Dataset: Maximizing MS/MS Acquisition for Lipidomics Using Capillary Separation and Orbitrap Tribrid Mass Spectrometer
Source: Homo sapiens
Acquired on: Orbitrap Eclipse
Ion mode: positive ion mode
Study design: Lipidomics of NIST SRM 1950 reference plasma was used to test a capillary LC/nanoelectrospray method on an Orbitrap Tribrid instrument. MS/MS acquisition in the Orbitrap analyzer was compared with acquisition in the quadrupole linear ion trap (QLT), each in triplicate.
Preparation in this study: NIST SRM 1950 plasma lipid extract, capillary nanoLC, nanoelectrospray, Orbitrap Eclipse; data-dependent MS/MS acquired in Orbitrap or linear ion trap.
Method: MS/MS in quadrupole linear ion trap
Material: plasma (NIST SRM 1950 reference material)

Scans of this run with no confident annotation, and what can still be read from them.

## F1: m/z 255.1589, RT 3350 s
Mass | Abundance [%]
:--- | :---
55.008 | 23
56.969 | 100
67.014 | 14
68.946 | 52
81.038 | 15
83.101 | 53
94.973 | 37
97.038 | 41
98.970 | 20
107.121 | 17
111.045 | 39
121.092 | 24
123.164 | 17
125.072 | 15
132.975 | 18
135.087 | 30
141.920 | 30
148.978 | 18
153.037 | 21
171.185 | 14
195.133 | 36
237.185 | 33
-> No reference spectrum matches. No confident formula.

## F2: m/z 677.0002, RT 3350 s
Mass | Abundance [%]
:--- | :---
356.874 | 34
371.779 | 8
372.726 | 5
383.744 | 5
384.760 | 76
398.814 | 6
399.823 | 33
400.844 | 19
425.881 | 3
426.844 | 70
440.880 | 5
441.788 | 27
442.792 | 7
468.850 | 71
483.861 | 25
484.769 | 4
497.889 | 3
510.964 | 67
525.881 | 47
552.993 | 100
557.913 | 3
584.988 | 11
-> Likely inorganic or metal-containing ion. Confidence 0.65.

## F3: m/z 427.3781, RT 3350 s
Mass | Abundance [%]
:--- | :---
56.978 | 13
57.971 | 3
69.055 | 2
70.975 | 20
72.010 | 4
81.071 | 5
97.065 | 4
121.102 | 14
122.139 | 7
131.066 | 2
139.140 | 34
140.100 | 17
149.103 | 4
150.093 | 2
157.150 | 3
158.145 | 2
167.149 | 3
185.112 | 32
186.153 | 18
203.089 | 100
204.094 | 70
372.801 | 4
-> The ion is C26H51O4+. This scan alone may not settle the call. Some main peaks are unassigned, so the spectrum may be mixed.

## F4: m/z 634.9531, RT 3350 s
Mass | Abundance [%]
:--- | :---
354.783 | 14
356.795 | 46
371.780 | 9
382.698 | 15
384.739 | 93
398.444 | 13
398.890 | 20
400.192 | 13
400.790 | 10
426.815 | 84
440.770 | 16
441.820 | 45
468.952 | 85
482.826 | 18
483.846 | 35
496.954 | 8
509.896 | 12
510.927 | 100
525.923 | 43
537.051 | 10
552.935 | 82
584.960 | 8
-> Likely inorganic or metal-containing ion. Confidence 0.65.

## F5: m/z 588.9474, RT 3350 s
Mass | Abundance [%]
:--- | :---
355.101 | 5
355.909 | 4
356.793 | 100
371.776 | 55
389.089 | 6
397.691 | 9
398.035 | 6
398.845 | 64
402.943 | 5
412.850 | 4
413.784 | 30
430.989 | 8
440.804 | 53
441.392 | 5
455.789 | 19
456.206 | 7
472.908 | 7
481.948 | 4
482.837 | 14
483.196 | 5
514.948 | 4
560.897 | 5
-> Likely inorganic or metal-containing ion. Confidence 0.65.

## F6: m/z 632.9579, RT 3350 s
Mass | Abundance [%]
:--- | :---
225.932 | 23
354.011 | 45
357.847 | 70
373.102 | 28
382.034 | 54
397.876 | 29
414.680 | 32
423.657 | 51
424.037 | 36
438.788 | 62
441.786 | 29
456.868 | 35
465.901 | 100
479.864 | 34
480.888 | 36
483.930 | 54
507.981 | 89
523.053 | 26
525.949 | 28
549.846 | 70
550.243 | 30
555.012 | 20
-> Likely inorganic or metal-containing ion. Confidence 0.65.

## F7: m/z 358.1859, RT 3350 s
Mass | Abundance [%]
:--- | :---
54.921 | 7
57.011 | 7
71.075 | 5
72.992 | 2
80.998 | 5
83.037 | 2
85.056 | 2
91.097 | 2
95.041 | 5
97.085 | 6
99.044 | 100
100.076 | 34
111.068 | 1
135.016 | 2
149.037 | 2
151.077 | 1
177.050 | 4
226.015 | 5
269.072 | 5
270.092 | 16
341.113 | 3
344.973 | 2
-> Tentative composition C17H28NO7+. Confidence 0.78.

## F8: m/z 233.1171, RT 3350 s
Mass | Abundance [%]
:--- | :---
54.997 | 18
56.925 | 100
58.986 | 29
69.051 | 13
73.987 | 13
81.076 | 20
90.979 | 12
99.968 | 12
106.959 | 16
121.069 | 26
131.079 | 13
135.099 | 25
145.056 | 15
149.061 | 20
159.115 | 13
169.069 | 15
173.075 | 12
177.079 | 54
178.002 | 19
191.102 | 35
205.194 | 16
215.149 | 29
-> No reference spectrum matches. No confident formula. Precursor loses C2H2O3 to 159.115.
